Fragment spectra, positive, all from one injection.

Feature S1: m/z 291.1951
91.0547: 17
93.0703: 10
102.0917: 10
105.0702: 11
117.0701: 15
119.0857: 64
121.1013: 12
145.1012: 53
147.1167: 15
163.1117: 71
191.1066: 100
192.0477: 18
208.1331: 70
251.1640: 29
The ion is C18H27O3+. A better scan would help confirm this. Confidence 0.97. Elutes at 10.6 min.
Peak formulas, by exact mass: 91.0547: C7H7+; 93.0703: C7H9+; 105.0702: C8H9+; 117.0701: C9H9+; 119.0857: C9H11+; 121.1013: C9H13+; 145.1012: C11H13+; 147.1167: C11H15+; 163.1117: C11H15O+; 191.1066: C12H15O2+; 251.1640: C15H23O3+

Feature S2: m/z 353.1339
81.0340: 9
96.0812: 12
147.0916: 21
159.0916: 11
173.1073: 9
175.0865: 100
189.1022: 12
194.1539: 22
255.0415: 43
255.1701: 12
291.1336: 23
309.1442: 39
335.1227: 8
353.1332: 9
Likely Cc1cc2nc(C(=O)O)c(=O)n(CC(O)C(O)C(O)CO)c2cc1C (C16H20N2O7, [M+H]+). Confidence 0.74. Elutes at 10.7 min.
Candidates for C16H20N2O7 [M+H]+, with the chance of each: Cc1cc2nc(C(=O)O)c(=O)n(CC(O)C(O)C(O)CO)c2cc1C, p=0.74; Cc1cc2[nH]c(=O)c(C(=O)O)nc2c(CC(O)C(O)C(O)CO)c1C, p=0.03; none of these, p=0.23
Peak formulas, by exact mass: 81.0340: C5H5O+; 96.0812: C6H10N+; 147.0916: C9H11N2+; 159.0916: C10H11N2+; 173.1073: C11H13N2+; 175.0865: C10H11N2O+; 189.1022: C11H13N2O+; 291.1336: C15H19N2O4+; 309.1442: C15H21N2O5+; 353.1332: C16H21N2O7+ (precursor)

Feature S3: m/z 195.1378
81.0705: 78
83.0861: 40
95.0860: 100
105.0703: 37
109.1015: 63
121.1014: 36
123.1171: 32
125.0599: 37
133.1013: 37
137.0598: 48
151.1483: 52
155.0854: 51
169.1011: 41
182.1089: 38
Mass differences fit CO2 to 151.1483. Low-mass fragments fit 151.1483 C11H19+, 133.1013 C10H13+, 125.0599 C7H9O2+, 123.1171 C9H15+, 121.1014 C9H13+, 109.1015 C8H13+, 105.0703 C8H9+, 95.0860 C7H11+, 83.0861 C6H11+, 81.0705 C6H9+. Elutes at 10.7 min.

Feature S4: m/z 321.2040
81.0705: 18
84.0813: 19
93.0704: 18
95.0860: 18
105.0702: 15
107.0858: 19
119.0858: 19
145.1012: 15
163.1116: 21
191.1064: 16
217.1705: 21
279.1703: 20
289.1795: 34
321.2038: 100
Low-mass fragments fit 163.1116 C11H15O+, 119.0858 C9H11+, 107.0858 C8H11+, 105.0702 C8H9+, 95.0860 C7H11+, 93.0704 C7H9+, 84.0813 C5H10N+, 81.0705 C6H9+. Possible markers: 84.0813 (lysine or pipecolate immonium). Elutes at 10.7 min.

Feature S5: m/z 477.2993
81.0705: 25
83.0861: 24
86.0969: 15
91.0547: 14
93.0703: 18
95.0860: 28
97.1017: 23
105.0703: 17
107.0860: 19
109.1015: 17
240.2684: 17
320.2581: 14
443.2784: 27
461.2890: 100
Low-mass fragments fit 109.1015 C8H13+, 107.0860 C8H11+, 105.0703 C8H9+, 97.1017 C7H13+, 95.0860 C7H11+, 93.0703 C7H9+, 91.0547 C7H7+, 86.0969 C5H12N+, 83.0861 C6H11+. Elutes at 10.7 min.

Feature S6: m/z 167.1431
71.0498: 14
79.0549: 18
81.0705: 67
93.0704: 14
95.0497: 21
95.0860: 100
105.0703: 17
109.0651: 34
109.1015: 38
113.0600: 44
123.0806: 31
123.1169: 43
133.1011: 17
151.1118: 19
Likely formula C11H18O ([M+H]+, ion C11H19O+). Confidence 0.81. Elutes at 10.7 min.
Candidates for C11H18O [M+H]+, with the chance of each: 2-(4-methylcyclohex-3-en-1-yl)but-3-en-2-ol, C=CC(C)(O)C1CC=C(C)CC1, p=0.10; 3-[(1S)-4-methylcyclohex-3-en-1-yl]but-2-en-1-ol, CC1=CCC(C(C)=CCO)CC1, p=0.04; Nopol, CC1(C)C2CC=C(CCO)C1C2, p=0.04; none of these, p=0.82
Peak formulas, by exact mass: 71.0498: C4H7O+; 79.0549: C6H7+; 81.0705: C6H9+; 93.0704: C7H9+; 95.0497: C6H7O+; 95.0860: C7H11+; 105.0703: C8H9+; 109.0651: C7H9O+; 109.1015: C8H13+; 123.0806: C8H11O+; 123.1169: C9H15+; 133.1011: C10H13+; 151.1118: C10H15O+

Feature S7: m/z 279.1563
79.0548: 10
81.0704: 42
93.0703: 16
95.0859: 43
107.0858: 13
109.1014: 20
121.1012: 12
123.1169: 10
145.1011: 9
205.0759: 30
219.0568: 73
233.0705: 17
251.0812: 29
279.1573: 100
The ion is C14H24NaO4+. Confidence 0.93. Elutes at 10.7 min.
Peak formulas, by exact mass: 79.0548: C6H7+; 81.0704: C6H9+; 93.0703: C7H9+; 95.0859: C7H11+; 107.0858: C8H11+; 109.1014: C8H13+; 121.1012: C9H13+; 123.1169: C9H15+; 145.1011: C11H13+; 279.1573: C14H24NaO4+ (precursor)

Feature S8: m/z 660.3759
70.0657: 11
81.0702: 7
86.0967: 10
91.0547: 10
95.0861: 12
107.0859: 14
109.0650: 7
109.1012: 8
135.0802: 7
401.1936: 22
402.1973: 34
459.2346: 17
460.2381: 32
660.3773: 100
Low-mass fragments fit 135.0802 C9H11O+, 109.1012 C8H13+, 109.0650 C7H9O+, 107.0859 C8H11+, 95.0861 C7H11+, 91.0547 C7H7+, 86.0967 C5H12N+, 81.0702 C6H9+. Possible markers: 91.0547 (benzyl or tropylium), 86.0967 (leucine or isoleucine immonium). Elutes at 10.8 min.

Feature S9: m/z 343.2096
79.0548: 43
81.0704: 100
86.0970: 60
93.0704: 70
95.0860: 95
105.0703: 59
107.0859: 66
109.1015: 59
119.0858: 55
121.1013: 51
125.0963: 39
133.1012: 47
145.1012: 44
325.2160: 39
Low-mass fragments fit 145.1012 C11H13+, 133.1012 C10H13+, 125.0963 C8H13O+, 121.1013 C9H13+, 119.0858 C9H11+, 109.1015 C8H13+, 107.0859 C8H11+, 105.0703 C8H9+, 95.0860 C7H11+, 93.0704 C7H9+, 86.0970 C5H12N+, 81.0704 C6H9+, 79.0548 C6H7+. Possible markers: 86.0970 (leucine or isoleucine immonium). Elutes at 10.8 min.

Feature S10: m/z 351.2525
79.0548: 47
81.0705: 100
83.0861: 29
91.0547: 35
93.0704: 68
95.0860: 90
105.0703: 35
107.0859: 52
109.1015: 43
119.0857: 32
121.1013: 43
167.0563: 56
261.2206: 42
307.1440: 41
Low-mass fragments fit 121.1013 C9H13+, 119.0857 C9H11+, 109.1015 C8H13+, 107.0859 C8H11+, 105.0703 C8H9+, 95.0860 C7H11+, 93.0704 C7H9+, 91.0547 C7H7+, 83.0861 C6H11+, 81.0705 C6H9+, 79.0548 C6H7+. Possible markers: 91.0547 (benzyl or tropylium). Elutes at 10.9 min.

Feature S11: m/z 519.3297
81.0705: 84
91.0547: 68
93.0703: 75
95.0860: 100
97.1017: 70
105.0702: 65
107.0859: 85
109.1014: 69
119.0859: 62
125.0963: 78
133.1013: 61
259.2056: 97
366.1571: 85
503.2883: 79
Low-mass fragments fit 133.1013 C10H13+, 125.0963 C8H13O+, 119.0859 C9H11+, 109.1014 C8H13+, 107.0859 C8H11+, 105.0702 C8H9+, 97.1017 C7H13+, 95.0860 C7H11+, 93.0703 C7H9+, 91.0547 C7H7+. Possible markers: 91.0547 (benzyl or tropylium). Elutes at 10.9 min.

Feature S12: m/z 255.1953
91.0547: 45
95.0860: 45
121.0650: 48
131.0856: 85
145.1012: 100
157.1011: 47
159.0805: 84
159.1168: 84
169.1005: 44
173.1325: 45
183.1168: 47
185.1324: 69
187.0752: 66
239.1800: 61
Ion formula probably C15H27O3+. Confidence 0.81. Elutes at 10.9 min.
Peak formulas, by exact mass: 91.0547: C7H7+; 95.0860: C7H11+; 121.0650: C8H9O+; 131.0856: C10H11+; 157.1011: C12H13+; 159.1168: C12H15+; 173.1325: C13H17+; 185.1324: C14H17+

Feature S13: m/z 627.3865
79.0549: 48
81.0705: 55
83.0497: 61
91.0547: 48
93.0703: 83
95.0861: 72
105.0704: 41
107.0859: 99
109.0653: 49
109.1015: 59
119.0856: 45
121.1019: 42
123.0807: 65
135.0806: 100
Low-mass fragments fit 135.0806 C9H11O+, 123.0807 C8H11O+, 119.0856 C9H11+, 109.1015 C8H13+, 109.0653 C7H9O+, 107.0859 C8H11+, 105.0704 C8H9+, 95.0861 C7H11+, 93.0703 C7H9+, 91.0547 C7H7+, 83.0497 C5H7O+, 81.0705 C6H9+. Possible markers: 91.0547 (benzyl or tropylium). Elutes at 10.9 min.

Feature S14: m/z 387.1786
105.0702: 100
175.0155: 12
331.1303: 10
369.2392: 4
Ion formula probably C22H27O6+. Confidence 0.64. Elutes at 11.0 min.
Candidates for C22H26O6 [M+H]+, with the chance of each: Cc1ccc(C2OC3COC(c4ccc(C)cc4)OC3C(C(O)CO)O2)cc1, p=0.49; none of these, p=0.51
Peak formulas, by exact mass: 105.0702: C8H9+

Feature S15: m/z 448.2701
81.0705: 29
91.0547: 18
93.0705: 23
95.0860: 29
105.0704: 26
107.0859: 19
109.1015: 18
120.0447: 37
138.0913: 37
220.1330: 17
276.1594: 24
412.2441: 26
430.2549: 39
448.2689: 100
Low-mass fragments fit 138.0913 C8H12NO+, 109.1015 C8H13+, 107.0859 C8H11+, 105.0704 C8H9+, 95.0860 C7H11+, 93.0705 C7H9+, 91.0547 C7H7+. Possible markers: 91.0547 (benzyl or tropylium). Elutes at 11.1 min.

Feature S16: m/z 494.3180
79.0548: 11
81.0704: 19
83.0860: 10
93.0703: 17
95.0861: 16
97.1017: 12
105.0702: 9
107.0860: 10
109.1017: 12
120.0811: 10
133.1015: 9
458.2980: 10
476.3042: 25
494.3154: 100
Mass differences fit 2 H2O to 458.2980. Low-mass fragments fit 133.1015 C10H13+, 120.0811 C8H10N+, 109.1017 C8H13+, 107.0860 C8H11+, 105.0702 C8H9+, 97.1017 C7H13+, 95.0861 C7H11+, 93.0703 C7H9+, 83.0860 C6H11+, 81.0704 C6H9+, 79.0548 C6H7+. Possible markers: 120.0811 (phenylalanine immonium). Elutes at 11.2 min.

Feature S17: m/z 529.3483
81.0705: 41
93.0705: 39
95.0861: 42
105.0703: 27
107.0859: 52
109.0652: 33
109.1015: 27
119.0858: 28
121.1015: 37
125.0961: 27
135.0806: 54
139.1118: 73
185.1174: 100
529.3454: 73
Formula candidates: C27H49N2O8+, score 0.63. If C27H49N2O8+: fragments: 185.1174 C10H17O3+, 139.1118 C9H15O+, 135.0806 C9H11O+, 125.0961 C8H13O+, 121.1015 C9H13+, 119.0858 C9H11+, 109.1015 C8H13+, 109.0652 C7H9O+, 107.0859 C8H11+, 105.0703 C8H9+, 95.0861 C7H11+, 93.0705 C7H9+, 81.0705 C6H9+. Elutes at 11.3 min.

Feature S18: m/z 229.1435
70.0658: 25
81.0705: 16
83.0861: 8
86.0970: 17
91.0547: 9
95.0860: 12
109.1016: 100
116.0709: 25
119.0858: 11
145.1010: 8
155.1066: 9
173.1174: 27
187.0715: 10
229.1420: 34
Low-mass fragments fit 173.1174 C9H17O3+, 155.1066 C9H15O2+, 109.1016 C8H13+, 95.0860 C7H11+, 86.0970 C5H12N+, 83.0861 C6H11+, 81.0705 C6H9+. Possible markers: 86.0970 (leucine or isoleucine immonium). Elutes at 11.3 min.

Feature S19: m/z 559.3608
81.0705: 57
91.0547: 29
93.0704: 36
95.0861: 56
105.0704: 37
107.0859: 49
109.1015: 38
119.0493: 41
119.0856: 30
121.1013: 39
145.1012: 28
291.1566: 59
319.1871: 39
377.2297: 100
Low-mass fragments fit 145.1012 C11H13+, 121.1013 C9H13+, 119.0856 C9H11+, 109.1015 C8H13+, 107.0859 C8H11+, 105.0704 C8H9+, 95.0861 C7H11+, 93.0704 C7H9+, 91.0547 C7H7+. Possible markers: 91.0547 (benzyl or tropylium). Elutes at 11.3 min.

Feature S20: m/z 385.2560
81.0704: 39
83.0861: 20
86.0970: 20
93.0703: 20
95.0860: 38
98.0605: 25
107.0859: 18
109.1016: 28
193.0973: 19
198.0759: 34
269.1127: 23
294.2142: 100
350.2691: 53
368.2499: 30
Low-mass fragments fit 109.1016 C8H13+, 107.0859 C8H11+, 98.0605 C5H8NO+, 95.0860 C7H11+, 93.0703 C7H9+, 86.0970 C5H12N+, 83.0861 C6H11+, 81.0704 C6H9+. Possible markers: 86.0970 (leucine or isoleucine immonium). Elutes at 11.4 min.

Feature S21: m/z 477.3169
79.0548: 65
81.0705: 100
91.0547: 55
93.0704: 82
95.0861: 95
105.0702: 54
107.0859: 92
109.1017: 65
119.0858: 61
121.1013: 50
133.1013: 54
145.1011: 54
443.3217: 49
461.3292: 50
Formula candidates: C23H45N2O8+, score 0.50. Low-mass fragments fit 145.1011 C11H13+, 133.1013 C10H13+, 121.1013 C9H13+, 119.0858 C9H11+, 109.1017 C8H13+, 107.0859 C8H11+, 105.0702 C8H9+, 95.0861 C7H11+, 93.0704 C7H9+, 91.0547 C7H7+, 81.0705 C6H9+, 79.0548 C6H7+. Possible markers: 91.0547 (benzyl or tropylium). Elutes at 11.4 min.

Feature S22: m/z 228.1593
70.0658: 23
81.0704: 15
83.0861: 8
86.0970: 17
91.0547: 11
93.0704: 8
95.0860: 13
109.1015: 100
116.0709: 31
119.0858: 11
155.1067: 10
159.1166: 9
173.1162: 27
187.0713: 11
Ion formula probably C12H22NO3+. Confidence 0.59. Elutes at 11.5 min.
Peak formulas, by exact mass: 70.0658: C4H8N+; 81.0704: C6H9+; 83.0861: C6H11+; 86.0970: C5H12N+; 91.0547: C7H7+; 93.0704: C7H9+; 95.0860: C7H11+; 109.1015: C8H13+; 116.0709: C5H10NO2+; 119.0858: C9H11+; 155.1067: C9H15O2+

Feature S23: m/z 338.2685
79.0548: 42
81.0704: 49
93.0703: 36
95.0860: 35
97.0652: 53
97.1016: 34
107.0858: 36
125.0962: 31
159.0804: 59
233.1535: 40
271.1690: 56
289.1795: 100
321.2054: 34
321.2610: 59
Likely formula C20H32O3 ([M+NH4]+, ion C20H36NO3+). Confidence 0.85. Elutes at 11.5 min.
Peak formulas, by exact mass: 79.0548: C6H7+; 81.0704: C6H9+; 93.0703: C7H9+; 95.0860: C7H11+; 97.0652: C6H9O+; 97.1016: C7H13+; 107.0858: C8H11+; 125.0962: C8H13O+; 159.0804: C11H11O+

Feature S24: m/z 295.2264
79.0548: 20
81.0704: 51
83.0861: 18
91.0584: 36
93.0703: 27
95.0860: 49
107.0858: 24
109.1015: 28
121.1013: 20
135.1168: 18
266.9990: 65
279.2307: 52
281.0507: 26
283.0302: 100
Likely formula C18H30O3 ([M+H]+, ion C18H31O3+). Confidence 0.80. Elutes at 11.5 min.
Peak formulas, by exact mass: 79.0548: C6H7+; 81.0704: C6H9+; 83.0861: C6H11+; 93.0703: C7H9+; 95.0860: C7H11+; 107.0858: C8H11+; 109.1015: C8H13+; 121.1013: C9H13+; 135.1168: C10H15+

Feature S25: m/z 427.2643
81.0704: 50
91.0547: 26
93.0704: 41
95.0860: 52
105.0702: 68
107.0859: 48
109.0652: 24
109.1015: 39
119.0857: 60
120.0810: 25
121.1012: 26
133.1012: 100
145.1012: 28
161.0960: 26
Low-mass fragments fit 145.1012 C11H13+, 133.1012 C10H13+, 121.1012 C9H13+, 120.0810 C8H10N+, 119.0857 C9H11+, 109.1015 C8H13+, 109.0652 C7H9O+, 107.0859 C8H11+, 105.0702 C8H9+, 95.0860 C7H11+, 93.0704 C7H9+, 91.0547 C7H7+, 81.0704 C6H9+. Possible markers: 120.0810 (phenylalanine immonium), 91.0547 (benzyl or tropylium). Elutes at 11.5 min.

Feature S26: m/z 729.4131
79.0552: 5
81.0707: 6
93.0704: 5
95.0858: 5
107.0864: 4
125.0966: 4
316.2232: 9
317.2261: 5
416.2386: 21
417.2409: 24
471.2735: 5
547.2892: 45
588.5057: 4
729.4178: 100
Low-mass fragments fit 125.0966 C8H13O+, 95.0858 C7H11+, 93.0704 C7H9+. Elutes at 11.5 min.

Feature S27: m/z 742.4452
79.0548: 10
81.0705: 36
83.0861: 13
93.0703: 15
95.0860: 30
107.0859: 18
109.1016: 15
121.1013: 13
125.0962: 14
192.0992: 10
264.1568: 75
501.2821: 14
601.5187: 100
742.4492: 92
Low-mass fragments fit 125.0962 C8H13O+, 121.1013 C9H13+, 109.1016 C8H13+, 107.0859 C8H11+, 95.0860 C7H11+, 93.0703 C7H9+, 83.0861 C6H11+, 81.0705 C6H9+, 79.0548 C6H7+. Elutes at 11.6 min.

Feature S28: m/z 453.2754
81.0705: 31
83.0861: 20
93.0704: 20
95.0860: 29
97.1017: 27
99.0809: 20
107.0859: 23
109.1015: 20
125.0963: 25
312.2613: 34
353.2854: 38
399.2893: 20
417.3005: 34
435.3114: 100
Mass differences fit HCl to 417.3005. Low-mass fragments fit 125.0963 C8H13O+, 109.1015 C8H13+, 107.0859 C8H11+, 99.0809 C6H11O+, 97.1017 C7H13+, 95.0860 C7H11+, 93.0704 C7H9+, 83.0861 C6H11+, 81.0705 C6H9+. Elutes at 11.6 min.

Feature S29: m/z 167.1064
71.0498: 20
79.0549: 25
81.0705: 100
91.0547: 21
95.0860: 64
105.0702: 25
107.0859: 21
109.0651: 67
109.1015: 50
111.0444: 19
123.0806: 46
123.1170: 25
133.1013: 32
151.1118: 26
Mass differences fit CO2 to 123.1170, C4H8 to 111.0444, C2H4O2 to 107.0859. Low-mass fragments fit 151.1118 C10H15O+, 133.1013 C10H13+, 123.1170 C9H15+, 123.0806 C8H11O+, 111.0444 C6H7O2+, 109.1015 C8H13+, 109.0651 C7H9O+, 107.0859 C8H11+, 105.0702 C8H9+, 95.0860 C7H11+, 91.0547 C7H7+, 81.0705 C6H9+. Possible markers: 91.0547 (benzyl or tropylium). Elutes at 11.7 min.

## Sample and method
Species: Streptomyces clavuligerus
Study design: Streptomyces clavuligerus wild type and strains overexpressing frr, rpsL or rpsL variants (K88E, L90K, R94G) were grown on solid media and extracted with methanol or ethyl acetate. Untargeted LC-MS/MS and molecular networking were used to find specialized metabolites, including ones from silent gene clusters.
Strain: ATCC 27064
Title: Streptomyces clavuligerus Lab
